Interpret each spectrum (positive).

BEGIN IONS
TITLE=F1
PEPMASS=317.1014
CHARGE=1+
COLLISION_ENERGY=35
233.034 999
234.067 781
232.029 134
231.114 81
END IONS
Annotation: Composition C17H17O6+; not identified further. A better scan would help confirm this. Some main peaks are unassigned, so the spectrum may be mixed. Retention 4523 s.

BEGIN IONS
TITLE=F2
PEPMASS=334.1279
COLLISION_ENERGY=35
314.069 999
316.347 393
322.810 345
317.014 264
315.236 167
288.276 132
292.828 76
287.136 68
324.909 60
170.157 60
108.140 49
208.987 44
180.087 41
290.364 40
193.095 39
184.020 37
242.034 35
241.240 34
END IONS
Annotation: Best ion formula, uncertain: C17H20NO6+. This ion alone may not settle the call. Some main peaks are unassigned, so the spectrum may be mixed. Retention 4522 s.

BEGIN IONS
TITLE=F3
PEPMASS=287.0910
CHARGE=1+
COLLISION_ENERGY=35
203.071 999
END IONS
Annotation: Best ion formula, uncertain: C16H15O5+. Estimated probability 0.85. Retention 4512 s.
Peak formulas, by exact mass: m/z 203.071 C12H11O3+ loss of C4H4O2

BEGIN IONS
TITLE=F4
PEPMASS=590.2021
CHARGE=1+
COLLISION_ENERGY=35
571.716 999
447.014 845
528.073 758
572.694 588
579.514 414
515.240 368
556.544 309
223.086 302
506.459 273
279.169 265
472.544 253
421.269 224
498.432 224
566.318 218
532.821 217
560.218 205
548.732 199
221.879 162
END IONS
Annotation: Best ion formula, uncertain: C32H32NO10+. This ion alone may not settle the call. Some main peaks are unassigned, so the spectrum may be mixed. Retention 4528 s.

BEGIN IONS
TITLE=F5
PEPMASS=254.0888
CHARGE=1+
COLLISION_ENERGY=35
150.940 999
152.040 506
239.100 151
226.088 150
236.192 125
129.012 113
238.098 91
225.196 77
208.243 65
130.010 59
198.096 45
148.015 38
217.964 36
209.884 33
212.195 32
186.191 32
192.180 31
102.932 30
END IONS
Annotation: Best ion formula, uncertain: C16H13O3+. The selected precursor is its M+1 isotope peak. Retention 4494 s.

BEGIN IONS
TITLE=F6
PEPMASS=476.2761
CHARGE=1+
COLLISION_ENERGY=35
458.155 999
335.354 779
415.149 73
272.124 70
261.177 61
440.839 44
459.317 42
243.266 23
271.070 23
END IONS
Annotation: Composition C23H43NO7P+; not identified further. A better scan would help confirm this. Some main peaks are unassigned, so the spectrum may be mixed. Retention 4504 s.

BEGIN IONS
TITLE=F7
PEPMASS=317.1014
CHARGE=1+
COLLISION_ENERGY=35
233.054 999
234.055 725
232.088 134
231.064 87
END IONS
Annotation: Composition C17H17O6+; not identified further. A better scan would help confirm this. Some main peaks are unassigned, so the spectrum may be mixed. Retention 4519 s.

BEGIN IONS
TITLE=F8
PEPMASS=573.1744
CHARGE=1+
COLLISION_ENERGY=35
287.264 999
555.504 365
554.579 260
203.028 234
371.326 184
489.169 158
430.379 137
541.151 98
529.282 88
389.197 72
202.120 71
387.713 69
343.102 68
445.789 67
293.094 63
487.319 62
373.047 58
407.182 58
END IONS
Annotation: Composition C32H29O10+; not identified further. This ion alone may not settle the call. Some main peaks are unassigned, so the spectrum may be mixed. Retention 4529 s.

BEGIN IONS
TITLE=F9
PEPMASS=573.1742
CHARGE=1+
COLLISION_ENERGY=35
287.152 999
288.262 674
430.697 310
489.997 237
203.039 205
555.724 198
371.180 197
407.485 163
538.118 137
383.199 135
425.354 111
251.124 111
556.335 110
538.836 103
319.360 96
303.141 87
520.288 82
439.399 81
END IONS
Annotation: Composition C32H29O10+; not identified further. This ion alone may not settle the call. Some main peaks are unassigned, so the spectrum may be mixed. Retention 4532 s.

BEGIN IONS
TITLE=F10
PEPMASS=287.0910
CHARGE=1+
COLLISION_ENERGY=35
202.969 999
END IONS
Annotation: Best ion formula, uncertain: C16H15O5+. A better scan would help confirm this. Some main peaks are unassigned, so the spectrum may be mixed. Retention 4514 s.

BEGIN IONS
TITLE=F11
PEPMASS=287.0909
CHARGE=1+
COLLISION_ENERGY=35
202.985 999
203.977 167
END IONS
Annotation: Composition C16H15O5+; not identified further. A better scan would help confirm this. Some main peaks are unassigned, so the spectrum may be mixed. Retention 4521 s.

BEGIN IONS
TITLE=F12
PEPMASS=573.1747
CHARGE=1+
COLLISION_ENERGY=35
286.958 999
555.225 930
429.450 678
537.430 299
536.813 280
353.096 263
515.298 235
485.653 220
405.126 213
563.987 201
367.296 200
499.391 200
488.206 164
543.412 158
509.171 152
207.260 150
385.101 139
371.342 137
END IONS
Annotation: Best ion formula, uncertain: C32H29O10+. This ion alone may not settle the call. Some main peaks are unassigned, so the spectrum may be mixed. Retention 4525 s.

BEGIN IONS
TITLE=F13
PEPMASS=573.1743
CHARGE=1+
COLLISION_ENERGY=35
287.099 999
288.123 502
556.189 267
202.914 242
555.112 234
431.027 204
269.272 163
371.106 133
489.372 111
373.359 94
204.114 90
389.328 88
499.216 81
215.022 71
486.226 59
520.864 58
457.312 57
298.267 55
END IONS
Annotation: Composition C32H29O10+; not identified further. This ion alone may not settle the call. Some main peaks are unassigned, so the spectrum may be mixed. Retention 4533 s.

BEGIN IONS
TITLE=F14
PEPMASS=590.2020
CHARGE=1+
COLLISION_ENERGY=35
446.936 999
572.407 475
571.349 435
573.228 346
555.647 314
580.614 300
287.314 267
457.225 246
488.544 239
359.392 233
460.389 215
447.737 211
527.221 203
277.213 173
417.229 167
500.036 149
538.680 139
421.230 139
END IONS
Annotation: Composition C32H32NO10+; not identified further. This ion alone may not settle the call. Some main peaks are unassigned, so the spectrum may be mixed. Retention 4526 s.

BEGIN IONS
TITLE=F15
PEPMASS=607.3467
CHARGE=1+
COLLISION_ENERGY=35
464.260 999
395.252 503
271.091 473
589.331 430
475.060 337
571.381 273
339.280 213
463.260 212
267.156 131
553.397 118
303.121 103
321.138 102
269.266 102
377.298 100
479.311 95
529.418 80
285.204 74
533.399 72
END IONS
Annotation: Ranked ion formulas (unconfirmed): C27H52N4O9P+ (score 0.09, explains 63%). Retention 4527 s.

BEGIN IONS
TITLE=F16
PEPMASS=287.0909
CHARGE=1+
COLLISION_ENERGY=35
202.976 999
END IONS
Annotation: Composition C16H15O5+; not identified further. A better scan would help confirm this. Some main peaks are unassigned, so the spectrum may be mixed. Retention 4537 s.

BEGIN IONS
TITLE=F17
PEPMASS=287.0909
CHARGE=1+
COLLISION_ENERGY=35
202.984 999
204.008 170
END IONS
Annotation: Best ion formula, uncertain: C16H15O5+. A better scan would help confirm this. Some main peaks are unassigned, so the spectrum may be mixed. Retention 4518 s.

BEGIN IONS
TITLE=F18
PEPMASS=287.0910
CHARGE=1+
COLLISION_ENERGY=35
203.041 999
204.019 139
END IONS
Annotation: Best ion formula, uncertain: C16H15O5+. A better scan would help confirm this. Some main peaks are unassigned, so the spectrum may be mixed. Retention 4517 s.

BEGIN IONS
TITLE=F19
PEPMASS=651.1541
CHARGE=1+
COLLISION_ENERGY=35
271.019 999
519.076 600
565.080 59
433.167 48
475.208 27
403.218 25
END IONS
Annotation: Composition C29H31O17+; not identified further. A better scan would help confirm this. Some main peaks are unassigned, so the spectrum may be mixed. Retention 4484 s.

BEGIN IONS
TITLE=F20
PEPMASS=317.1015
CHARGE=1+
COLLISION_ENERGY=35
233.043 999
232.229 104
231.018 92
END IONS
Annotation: Composition C17H17O6+; not identified further. A better scan would help confirm this. Retention 4513 s.

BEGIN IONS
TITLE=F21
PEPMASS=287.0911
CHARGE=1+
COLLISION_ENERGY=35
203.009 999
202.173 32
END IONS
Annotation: Best ion formula, uncertain: C16H15O5+. A better scan would help confirm this. Some main peaks are unassigned, so the spectrum may be mixed. Retention 4511 s.

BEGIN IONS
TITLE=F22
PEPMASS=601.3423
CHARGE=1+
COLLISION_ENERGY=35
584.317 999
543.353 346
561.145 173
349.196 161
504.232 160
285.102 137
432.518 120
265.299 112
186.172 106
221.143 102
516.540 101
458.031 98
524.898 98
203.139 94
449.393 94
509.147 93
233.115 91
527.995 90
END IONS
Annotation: Losses from the precursor: NH3 to 584.317. Ranked ion formulas (unconfirmed): C32H49N4O5S+ (score 0.26, explains 48%). Retention 4483 s.

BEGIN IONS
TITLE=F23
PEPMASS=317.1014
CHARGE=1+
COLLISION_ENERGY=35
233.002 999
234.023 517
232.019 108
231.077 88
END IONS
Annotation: Composition C17H17O6+; not identified further. A better scan would help confirm this. Some main peaks are unassigned, so the spectrum may be mixed. Retention 4521 s.

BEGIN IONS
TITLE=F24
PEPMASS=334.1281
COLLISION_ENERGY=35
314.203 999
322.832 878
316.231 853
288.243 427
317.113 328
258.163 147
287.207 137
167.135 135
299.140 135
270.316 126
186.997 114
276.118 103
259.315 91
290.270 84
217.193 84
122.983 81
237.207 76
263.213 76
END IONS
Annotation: Best ion formula, uncertain: C17H20NO6+. This ion alone may not settle the call. Some main peaks are unassigned, so the spectrum may be mixed. Retention 4519 s.

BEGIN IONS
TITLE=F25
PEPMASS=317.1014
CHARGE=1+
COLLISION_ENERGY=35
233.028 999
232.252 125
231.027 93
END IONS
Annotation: Composition C17H17O6+; not identified further. A better scan would help confirm this. Some main peaks are unassigned, so the spectrum may be mixed. Retention 4511 s.

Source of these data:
Listed for the study as a whole: Petroselinum crispum, blank sample
Mass spectrometer: LTQ-FT (Thermo Fisher Scientific)
Run details: tissue: shoot; cultivar: Paramount; organism: Petroselinum crispum; treatment: greenhouse grown, 34S labeled
Study: LC-MS analysis of parsley
